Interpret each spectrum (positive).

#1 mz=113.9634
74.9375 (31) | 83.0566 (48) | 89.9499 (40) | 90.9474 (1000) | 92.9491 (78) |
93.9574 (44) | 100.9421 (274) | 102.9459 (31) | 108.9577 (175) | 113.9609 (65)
Likely inorganic or metal-containing ion. Confidence 0.80. RT 6.5 min.

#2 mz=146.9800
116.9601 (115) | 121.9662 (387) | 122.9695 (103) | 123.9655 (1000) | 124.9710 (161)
Likely inorganic or metal-containing ion. A better scan would help confirm this. Confidence 0.74. RT 6.6 min.

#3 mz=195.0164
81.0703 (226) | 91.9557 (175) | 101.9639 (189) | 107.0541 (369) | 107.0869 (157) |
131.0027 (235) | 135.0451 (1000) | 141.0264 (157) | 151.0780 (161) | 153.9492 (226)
No annotation. RT 6.8 min.

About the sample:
Species: Mus musculus
Mass spectrometer: maXis
Study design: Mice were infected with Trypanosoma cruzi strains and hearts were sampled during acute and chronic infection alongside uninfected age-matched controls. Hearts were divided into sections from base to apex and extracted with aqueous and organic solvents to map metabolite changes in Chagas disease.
Run details: material: heart tissue; health: chronic Trypanosoma cruzi infection (Chagas disease)
Project: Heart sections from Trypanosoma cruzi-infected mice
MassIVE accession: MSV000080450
